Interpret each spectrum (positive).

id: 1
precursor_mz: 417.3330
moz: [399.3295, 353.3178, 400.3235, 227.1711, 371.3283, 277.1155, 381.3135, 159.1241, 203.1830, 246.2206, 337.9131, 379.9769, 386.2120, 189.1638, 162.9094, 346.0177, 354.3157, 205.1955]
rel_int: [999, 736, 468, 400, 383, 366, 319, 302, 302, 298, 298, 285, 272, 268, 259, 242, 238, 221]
assignment: ["C27H43O2+ (loss of H2O)", "C26H41+ (loss of CH2O2 + H2O)", null, null, "C26H43O+ (loss of CH2O2)", null, "C27H41O+ (loss of 2 H2O)", null, null, null, null, null, null, "C14H21+", null, null, null, "C15H25+"]
Assignment: Ion formula probably C27H45O3+. This scan alone may not settle the call. Confidence 0.79. Observed at 8.0 min.

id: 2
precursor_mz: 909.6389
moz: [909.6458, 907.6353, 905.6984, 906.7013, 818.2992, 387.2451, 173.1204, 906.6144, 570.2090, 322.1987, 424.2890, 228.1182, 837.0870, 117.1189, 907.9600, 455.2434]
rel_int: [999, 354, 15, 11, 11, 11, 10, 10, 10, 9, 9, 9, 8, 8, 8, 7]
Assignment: Ion formula probably C46H94NaO15+. This ion alone may not settle the call. Observed at 7.9 min.

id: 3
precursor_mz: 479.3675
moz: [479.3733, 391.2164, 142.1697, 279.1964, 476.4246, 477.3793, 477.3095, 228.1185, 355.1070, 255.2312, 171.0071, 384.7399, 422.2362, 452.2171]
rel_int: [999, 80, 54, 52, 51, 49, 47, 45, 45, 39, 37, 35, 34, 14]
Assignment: Ion formula probably C27H52NaO5+. This ion alone may not settle the call. Observed at 9.0 min.

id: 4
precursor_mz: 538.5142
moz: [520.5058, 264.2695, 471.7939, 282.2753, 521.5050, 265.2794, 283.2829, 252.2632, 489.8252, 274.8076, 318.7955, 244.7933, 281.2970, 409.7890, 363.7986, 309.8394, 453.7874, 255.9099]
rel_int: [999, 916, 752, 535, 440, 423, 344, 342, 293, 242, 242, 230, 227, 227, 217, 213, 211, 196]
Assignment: Ion formula probably C34H68NO3+. Much of the strong signal is not assigned to this ion. Observed at 9.9 min.

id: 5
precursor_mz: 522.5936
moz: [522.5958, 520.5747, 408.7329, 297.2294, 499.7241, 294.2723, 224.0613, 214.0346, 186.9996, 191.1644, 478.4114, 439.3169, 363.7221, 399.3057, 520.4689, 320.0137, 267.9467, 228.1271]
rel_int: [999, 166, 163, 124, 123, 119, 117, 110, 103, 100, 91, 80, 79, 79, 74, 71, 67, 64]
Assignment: Ion formula probably C36H76N+. This scan alone may not settle the call. Observed at 9.5 min.

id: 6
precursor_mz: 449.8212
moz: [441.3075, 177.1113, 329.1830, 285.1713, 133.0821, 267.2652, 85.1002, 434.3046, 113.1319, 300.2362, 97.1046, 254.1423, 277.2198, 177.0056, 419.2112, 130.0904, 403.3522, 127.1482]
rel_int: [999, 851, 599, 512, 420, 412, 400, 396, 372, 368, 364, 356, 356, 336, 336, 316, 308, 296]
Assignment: By mass alone: 127.1482 C9H19+, 113.1319 C8H17+, 85.1002 C6H13+. Formula: undetermined. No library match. Observed at 7.8 min.

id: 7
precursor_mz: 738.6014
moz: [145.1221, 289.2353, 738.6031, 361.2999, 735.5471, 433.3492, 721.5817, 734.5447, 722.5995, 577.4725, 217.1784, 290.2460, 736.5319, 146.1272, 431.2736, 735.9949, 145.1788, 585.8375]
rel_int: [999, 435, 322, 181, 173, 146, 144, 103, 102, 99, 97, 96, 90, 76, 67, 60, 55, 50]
assignment: ["C8H17O2+", "C16H33O4+", "C40H84NO10+ (precursor)", null, null, "C24H49O6+", "C40H81O10+ (loss of NH3)", null, null, "C32H65O8+ (loss of C8H19NO2)", "C12H25O3+", "C19H32NO+", null, null, null, null, null, null]
Assignment: Ion formula probably C40H84NO10+. Confidence 0.53. Observed at 8.5 min.
Structure candidates for C40H80O10 [M+NH4]+, most likely first: 1,6,11,16,21,26,31,36,41,46-decaoxacyclopentacontane, C1CCOCCCCOCCCCOCCCCOCCCCOCCCCOCCCCOCCCCOCCCCOCCCCOC1 48% | something else 52%

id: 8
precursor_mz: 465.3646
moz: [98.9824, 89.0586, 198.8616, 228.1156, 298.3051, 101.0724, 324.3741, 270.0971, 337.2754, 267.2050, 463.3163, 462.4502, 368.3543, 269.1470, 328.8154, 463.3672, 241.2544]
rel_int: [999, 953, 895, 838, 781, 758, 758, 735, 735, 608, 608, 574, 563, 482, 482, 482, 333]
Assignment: Ion formula probably C30H50NaO2+. This ion alone may not settle the call. Observed at 8.1 min.

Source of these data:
Source: Homo sapiens
MS platform: maXis
Study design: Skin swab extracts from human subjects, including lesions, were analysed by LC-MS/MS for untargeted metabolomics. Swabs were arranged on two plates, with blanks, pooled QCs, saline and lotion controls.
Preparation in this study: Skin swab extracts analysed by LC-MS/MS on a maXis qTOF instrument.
Material: skin swab extract
Study: skin swabs
Keywords: skin swabs, lesions
Accession: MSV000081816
